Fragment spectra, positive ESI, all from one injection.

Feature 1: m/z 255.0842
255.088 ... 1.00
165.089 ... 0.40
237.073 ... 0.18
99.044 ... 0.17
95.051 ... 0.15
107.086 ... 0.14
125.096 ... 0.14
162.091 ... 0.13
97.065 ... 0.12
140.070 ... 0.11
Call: Low-mass fragments fit 99.044 C5H7O2+, 97.065 C6H9O+. Formula: undetermined. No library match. tR 0.6 min.

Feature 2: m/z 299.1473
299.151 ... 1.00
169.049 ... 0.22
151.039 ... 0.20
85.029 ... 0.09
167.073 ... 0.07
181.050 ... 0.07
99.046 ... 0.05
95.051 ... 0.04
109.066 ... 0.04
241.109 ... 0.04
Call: Low-mass fragments fit 85.029 C4H5O2+. Formula: undetermined. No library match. tR 0.6 min.

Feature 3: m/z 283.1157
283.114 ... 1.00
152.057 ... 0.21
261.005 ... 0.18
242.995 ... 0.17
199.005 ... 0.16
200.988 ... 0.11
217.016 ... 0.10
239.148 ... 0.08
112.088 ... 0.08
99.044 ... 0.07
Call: Best ion formula, uncertain: C12H20NaO6+. This spectrum alone may not be enough to confirm it. tR 0.6 min.

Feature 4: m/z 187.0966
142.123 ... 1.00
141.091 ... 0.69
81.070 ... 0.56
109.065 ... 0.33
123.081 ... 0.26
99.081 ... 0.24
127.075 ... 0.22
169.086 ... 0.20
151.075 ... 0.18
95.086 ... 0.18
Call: Neutral losses: H2O to 169.086, 2 H2O to 151.075, CH2O2 to 141.091, C2H4O2 to 127.075. Fragments: 141.091 C8H13O2+, 109.065 C7H9O+, 99.081 C6H11O+, 81.070 C6H9+. Ion C9H15O4+, likely [M+H]+ of C9H14O4; structure open. Confidence 0.97. tR 0.7 min.

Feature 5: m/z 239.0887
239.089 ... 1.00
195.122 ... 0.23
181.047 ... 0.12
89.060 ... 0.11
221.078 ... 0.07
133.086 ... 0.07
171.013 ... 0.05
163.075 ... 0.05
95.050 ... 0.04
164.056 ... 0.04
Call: Neutral losses: H2O to 221.078. Ion C10H16NaO5+, likely [M+Na]+ of C10H16O5; structure open. This scan alone may not settle the call. Confidence 0.81. tR 0.7 min.

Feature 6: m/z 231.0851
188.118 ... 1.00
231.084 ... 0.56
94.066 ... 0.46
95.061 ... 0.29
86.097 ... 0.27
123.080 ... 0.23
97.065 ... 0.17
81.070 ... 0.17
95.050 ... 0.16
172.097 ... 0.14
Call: Low-mass fragments fit 97.065 C6H9O+, 95.061 C5H7N2+, 94.066 C6H8N+. Formula: undetermined. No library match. tR 0.7 min.

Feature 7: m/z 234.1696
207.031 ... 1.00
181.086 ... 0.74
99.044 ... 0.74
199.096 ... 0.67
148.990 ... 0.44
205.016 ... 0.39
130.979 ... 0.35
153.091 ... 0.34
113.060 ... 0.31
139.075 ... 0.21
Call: Ion C11H24NO4+, likely [M+NH4]+ of C11H20O4; structure open. Some main peaks are unassigned, so the spectrum may be mixed. tR 0.7 min.

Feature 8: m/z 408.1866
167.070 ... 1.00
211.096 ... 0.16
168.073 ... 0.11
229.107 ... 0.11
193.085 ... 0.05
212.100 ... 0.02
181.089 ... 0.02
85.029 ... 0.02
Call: [M+NH4]+ of C17H26O10; a weak lead is COc1cc(CC(O)CO)cc(OC)c1OC1OC(CO)C(O)C(O)C1O or something close to it. Confidence 0.53. tR 0.7 min.
Ranked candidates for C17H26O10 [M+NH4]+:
  COc1cc(CC(O)CO)cc(OC)c1OC1OC(CO)C(O)C(O)C1O, p=53%
  Todatriol glucoside, COc1cc(CC(O)COC2OC(CO)C(O)C(O)C2O)cc(O)c1OC, p=10%
  COc1cc(CC(O)COC2OC(CO)C(O)C(O)C2O)cc(OC)c1O, p=6%
  something else, p=31%

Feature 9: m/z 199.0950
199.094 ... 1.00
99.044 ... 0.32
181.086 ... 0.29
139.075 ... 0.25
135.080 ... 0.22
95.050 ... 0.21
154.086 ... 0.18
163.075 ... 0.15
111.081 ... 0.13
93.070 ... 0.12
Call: Neutral losses: H2O to 181.086, 2 H2O to 163.075, C2H4O2 to 139.075. Low-mass fragments fit 111.081 C7H11O+, 99.044 C5H7O2+, 95.050 C6H7O+. Formula: undetermined. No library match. tR 0.7 min.

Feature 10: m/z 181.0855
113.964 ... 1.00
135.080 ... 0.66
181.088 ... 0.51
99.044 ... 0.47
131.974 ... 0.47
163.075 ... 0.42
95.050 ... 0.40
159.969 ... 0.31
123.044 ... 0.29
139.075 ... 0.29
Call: Neutral losses: H2O to 163.075, C2H2O to 139.075. Low-mass fragments fit 99.044 C5H7O2+, 95.050 C6H7O+. Formula: undetermined. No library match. tR 0.7 min.

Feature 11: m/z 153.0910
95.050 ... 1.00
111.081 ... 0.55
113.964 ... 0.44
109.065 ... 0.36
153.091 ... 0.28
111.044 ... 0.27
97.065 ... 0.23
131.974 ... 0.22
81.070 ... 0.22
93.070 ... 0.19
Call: Neutral losses: C2H2O to 111.081, C3H6 to 111.044, C2H4O2 to 93.070. Ion C9H13O2+, likely [M+H]+ of C9H12O2; structure open. Confidence 0.70. tR 0.7 min.

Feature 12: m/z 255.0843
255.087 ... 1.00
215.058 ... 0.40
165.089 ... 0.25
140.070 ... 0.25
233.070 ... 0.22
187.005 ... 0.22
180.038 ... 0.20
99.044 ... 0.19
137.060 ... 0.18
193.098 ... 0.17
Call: Low-mass fragments fit 99.044 C5H7O2+. Formula: undetermined. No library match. tR 0.7 min.

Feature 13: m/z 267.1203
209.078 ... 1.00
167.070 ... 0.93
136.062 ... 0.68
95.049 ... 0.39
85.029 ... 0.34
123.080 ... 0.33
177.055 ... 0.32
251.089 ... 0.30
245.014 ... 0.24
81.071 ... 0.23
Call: Low-mass fragments fit 95.049 C6H7O+, 85.029 C4H5O2+. Formula: undetermined. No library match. tR 0.7 min.

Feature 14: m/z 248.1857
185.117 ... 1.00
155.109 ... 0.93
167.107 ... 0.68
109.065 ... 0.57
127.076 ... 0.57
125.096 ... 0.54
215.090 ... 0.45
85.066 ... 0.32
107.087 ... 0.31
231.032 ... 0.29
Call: Ion C12H26NO4+, likely [M+NH4]+ of C12H22O4; structure open. tR 0.8 min.

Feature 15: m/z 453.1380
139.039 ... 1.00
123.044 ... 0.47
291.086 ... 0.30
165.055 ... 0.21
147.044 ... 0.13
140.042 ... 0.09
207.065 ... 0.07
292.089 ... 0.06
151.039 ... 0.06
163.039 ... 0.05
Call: Neutral losses: C6H10O5 to 291.086. Fragments: 291.086 C15H15O6+, 165.055 C9H9O3+, 139.039 C7H7O3+, 123.044 C7H7O2+. [M+H]+ of C21H24O11; a weak lead is Catechin 7-O-glucopyranoside, OCC1OC(Oc2cc(O)c3c(c2)OC(c2ccc(O)c(O)c2)C(O)C3)C(O)C(O)C1O or something close to it. Class: Flavonoids. Confidence 0.50. tR 0.8 min.
Ranked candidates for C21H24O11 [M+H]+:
  Catechin 7-O-glucopyranoside, OCC1OC(Oc2cc(O)c3c(c2)OC(c2ccc(O)c(O)c2)C(O)C3)C(O)C(O)C1O, p=50%
  Catechin-5-O-glucoside, OCC1OC(Oc2cc(O)cc3c2CC(O)C(c2ccc(O)c(O)c2)O3)C(O)C(O)C1O, p=17%
  Catechin 4'-O-glucopyranoside, OCC1OC(Oc2ccc(C3Oc4cc(O)cc(O)c4CC3O)cc2O)C(O)C(O)C1O, p=7%
  Catechin 3'-glucoside, OCC1OC(Oc2cc(C3Oc4cc(O)cc(O)c4CC3O)ccc2O)C(O)C(O)C1O, p=5%
  something else, p=21%

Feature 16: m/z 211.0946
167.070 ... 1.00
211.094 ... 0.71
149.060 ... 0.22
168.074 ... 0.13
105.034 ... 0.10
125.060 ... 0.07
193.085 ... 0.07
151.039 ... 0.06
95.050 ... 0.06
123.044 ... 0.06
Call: Best ion formula, uncertain: C9H16NaO4+. This spectrum alone may not be enough to confirm it. tR 0.8 min.

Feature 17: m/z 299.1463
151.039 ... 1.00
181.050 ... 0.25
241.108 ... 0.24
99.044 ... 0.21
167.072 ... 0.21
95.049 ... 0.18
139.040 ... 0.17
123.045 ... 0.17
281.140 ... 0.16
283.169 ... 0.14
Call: Low-mass fragments fit 99.044 C5H7O2+, 95.049 C6H7O+. Formula: undetermined. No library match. tR 0.8 min.

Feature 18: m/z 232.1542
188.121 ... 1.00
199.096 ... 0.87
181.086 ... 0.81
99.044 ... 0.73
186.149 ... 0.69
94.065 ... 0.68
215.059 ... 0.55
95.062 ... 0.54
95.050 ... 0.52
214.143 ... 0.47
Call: Neutral losses: H2O to 214.143, CH2O2 to 186.149. Best ion formula, uncertain: C11H22NO4+. tR 0.8 min.

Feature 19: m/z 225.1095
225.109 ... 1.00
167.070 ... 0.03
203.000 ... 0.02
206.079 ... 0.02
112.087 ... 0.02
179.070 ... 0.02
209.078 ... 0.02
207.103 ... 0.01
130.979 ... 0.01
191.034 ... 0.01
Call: Best ion formula, uncertain: C10H18NaO4+. This scan alone may not settle the call. tR 0.8 min.

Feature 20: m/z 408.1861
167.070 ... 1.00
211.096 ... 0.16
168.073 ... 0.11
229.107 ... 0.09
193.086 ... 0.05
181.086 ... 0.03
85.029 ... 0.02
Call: [M+NH4]+ of C17H26O10; a weak lead is COc1cc(CC(O)CO)cc(OC)c1OC1OC(CO)C(O)C(O)C1O or something close to it. Confidence 0.53. tR 0.8 min.
Ranked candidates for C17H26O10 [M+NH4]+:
  COc1cc(CC(O)CO)cc(OC)c1OC1OC(CO)C(O)C(O)C1O, p=53%
  Todatriol glucoside, COc1cc(CC(O)COC2OC(CO)C(O)C(O)C2O)cc(O)c1OC, p=10%
  COc1cc(CC(O)COC2OC(CO)C(O)C(O)C2O)cc(OC)c1O, p=6%
  something else, p=31%

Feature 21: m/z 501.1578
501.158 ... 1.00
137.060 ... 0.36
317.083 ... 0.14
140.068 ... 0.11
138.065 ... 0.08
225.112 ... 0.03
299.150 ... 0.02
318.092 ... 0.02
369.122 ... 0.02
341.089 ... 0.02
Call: Assigned ions: 317.083 C11H18NaO9+, 225.112 C12H17O4+, 137.060 C8H9O2+. [M+Na]+ of C20H30O13; a weak lead is Kelampayoside A, COc1cc(OC2OC(COC3OCC(O)(CO)C3O)C(O)C(O)C2O)cc(OC)c1OC or something close to it. Confidence 0.65. tR 0.8 min.
Ranked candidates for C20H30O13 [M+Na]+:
  Kelampayoside A, COc1cc(OC2OC(COC3OCC(O)(CO)C3O)C(O)C(O)C2O)cc(OC)c1OC, p=14%
  COc1cc(OC2OC(COC3OCC(O)C(O)C3O)C(O)C(O)C2O)cc(OC)c1OC, p=4%
  something else, p=82%

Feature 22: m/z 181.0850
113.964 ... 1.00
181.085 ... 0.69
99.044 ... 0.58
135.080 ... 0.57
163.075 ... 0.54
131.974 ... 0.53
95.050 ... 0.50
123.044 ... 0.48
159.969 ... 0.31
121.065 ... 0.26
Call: Neutral losses: H2O to 163.075, C2H4O2 to 121.065. The ion is C10H13O3+. Confidence 0.99. tR 0.8 min.

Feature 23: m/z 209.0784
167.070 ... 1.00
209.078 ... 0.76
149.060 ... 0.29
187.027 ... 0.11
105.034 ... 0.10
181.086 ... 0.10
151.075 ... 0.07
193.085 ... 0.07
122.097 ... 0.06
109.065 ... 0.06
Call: Ion C9H14NaO4+, likely [M+Na]+ of C9H14O4; structure open. This ion alone may not settle the call. Confidence 0.89. tR 0.8 min.

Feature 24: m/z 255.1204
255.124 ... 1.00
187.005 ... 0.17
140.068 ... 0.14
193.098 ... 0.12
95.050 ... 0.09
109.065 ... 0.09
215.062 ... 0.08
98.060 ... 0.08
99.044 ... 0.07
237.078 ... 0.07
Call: Low-mass fragments fit 99.044 C5H7O2+, 98.060 C5H8NO+. Formula: undetermined. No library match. tR 0.8 min.

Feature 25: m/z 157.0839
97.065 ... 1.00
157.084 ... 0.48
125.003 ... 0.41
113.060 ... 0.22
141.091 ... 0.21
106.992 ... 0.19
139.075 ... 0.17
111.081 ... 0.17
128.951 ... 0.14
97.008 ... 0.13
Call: Best ion formula, uncertain: C6H14NaO3+. This spectrum alone may not be enough to confirm it. tR 0.8 min.

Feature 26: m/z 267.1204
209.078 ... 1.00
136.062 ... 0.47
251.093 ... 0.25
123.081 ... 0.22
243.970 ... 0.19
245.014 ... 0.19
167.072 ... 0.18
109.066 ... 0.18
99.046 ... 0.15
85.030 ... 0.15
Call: Formula: undetermined. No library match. tR 0.8 min.

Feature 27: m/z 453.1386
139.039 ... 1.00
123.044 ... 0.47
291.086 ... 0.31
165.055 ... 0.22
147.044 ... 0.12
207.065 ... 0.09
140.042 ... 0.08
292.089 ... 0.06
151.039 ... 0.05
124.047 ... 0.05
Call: Neutral losses: C6H10O5 to 291.086. Fragments: 291.086 C15H15O6+, 165.055 C9H9O3+, 139.039 C7H7O3+, 123.044 C7H7O2+. [M+H]+ of C21H24O11; a weak lead is Catechin 7-O-glucopyranoside, OCC1OC(Oc2cc(O)c3c(c2)OC(c2ccc(O)c(O)c2)C(O)C3)C(O)C(O)C1O or something close to it. Confidence 0.50. tR 0.9 min.
Ranked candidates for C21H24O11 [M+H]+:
  Catechin 7-O-glucopyranoside, OCC1OC(Oc2cc(O)c3c(c2)OC(c2ccc(O)c(O)c2)C(O)C3)C(O)C(O)C1O, p=50%
  Catechin-5-O-glucoside, OCC1OC(Oc2cc(O)cc3c2CC(O)C(c2ccc(O)c(O)c2)O3)C(O)C(O)C1O, p=17%
  Catechin 4'-O-glucopyranoside, OCC1OC(Oc2ccc(C3Oc4cc(O)cc(O)c4CC3O)cc2O)C(O)C(O)C1O, p=7%
  Catechin 3'-glucoside, OCC1OC(Oc2cc(C3Oc4cc(O)cc(O)c4CC3O)ccc2O)C(O)C(O)C1O, p=5%
  something else, p=21%

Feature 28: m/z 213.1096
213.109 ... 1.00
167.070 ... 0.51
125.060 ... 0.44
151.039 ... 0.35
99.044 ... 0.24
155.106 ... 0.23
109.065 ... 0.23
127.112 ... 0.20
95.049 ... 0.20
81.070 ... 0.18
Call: Best ion formula, uncertain: C9H18NaO4+. This spectrum alone may not be enough to confirm it. tR 0.9 min.

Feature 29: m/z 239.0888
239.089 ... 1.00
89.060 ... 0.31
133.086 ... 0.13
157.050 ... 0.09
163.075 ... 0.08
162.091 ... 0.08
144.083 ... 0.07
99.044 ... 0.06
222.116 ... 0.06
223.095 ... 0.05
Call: Ion C10H16NaO5+, likely [M+Na]+ of C10H16O5; structure open. This scan alone may not settle the call. Confidence 0.73. tR 0.9 min.

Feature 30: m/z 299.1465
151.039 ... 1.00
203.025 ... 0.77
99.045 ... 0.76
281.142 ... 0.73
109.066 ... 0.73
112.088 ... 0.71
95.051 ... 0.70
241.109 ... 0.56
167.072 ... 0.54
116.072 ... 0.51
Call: Formula: undetermined. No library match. tR 0.9 min.

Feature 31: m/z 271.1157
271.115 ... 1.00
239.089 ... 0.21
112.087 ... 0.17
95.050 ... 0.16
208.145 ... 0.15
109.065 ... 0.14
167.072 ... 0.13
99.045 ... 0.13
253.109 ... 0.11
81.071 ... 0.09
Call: Reads as inorganic or metal-containing ion. This scan alone may not settle the call. Confidence 0.61. tR 0.9 min.

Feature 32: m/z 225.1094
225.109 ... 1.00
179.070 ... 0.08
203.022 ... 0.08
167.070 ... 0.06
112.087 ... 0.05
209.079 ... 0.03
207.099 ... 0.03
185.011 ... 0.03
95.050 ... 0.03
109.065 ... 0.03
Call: Neutral losses: H2O to 207.099. Main product ions: 209.079 C9H14NaO4+, 207.099 C10H16NaO3+, 109.065 C7H9O+, 95.050 C6H7O+. Best ion formula, uncertain: C10H18NaO4+. tR 0.9 min.

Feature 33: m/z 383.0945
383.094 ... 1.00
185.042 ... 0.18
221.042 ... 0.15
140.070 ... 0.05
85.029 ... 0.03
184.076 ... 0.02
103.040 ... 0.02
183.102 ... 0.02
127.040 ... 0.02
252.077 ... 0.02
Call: Neutral losses: C6H10O5 to 221.042. Likely COc1cc(C(=O)OC2OC(CO)C(O)C(O)C2O)cc(O)c1OC or a close isomer (C15H20O10, [M+Na]+). Confidence 0.82. tR 0.9 min.
Ranked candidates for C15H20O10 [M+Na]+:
  Benzoic acid + 1O, 2MeO, O-Hex, COc1cc(C(=O)OC2OC(CO)C(O)C(O)C2O)cc(OC)c1O, p=11%
  Glucosyringic acid, COc1cc(C(=O)O)cc(OC)c1OC1OC(CO)C(O)C(O)C1O, p=10%
  COc1cc(C(=O)OC2OC(CO)C(O)C(O)C2O)cc(O)c1OC, p=6%
  something else, p=73%

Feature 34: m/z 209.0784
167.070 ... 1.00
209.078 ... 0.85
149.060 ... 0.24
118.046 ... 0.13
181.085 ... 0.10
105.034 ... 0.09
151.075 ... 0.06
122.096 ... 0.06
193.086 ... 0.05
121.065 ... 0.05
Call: Ion C9H14NaO4+, likely [M+Na]+ of C9H14O4; structure open. This ion alone may not settle the call. Confidence 0.89. tR 0.9 min.

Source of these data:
Source given for the study: drinking fountain
Instrument: Q Exactive
Preparation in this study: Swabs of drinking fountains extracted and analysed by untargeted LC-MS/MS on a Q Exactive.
Material: drinking fountain swab
Setting: public drinking fountain
Study: Wide MS Course Human Habitat Group 5
Accession: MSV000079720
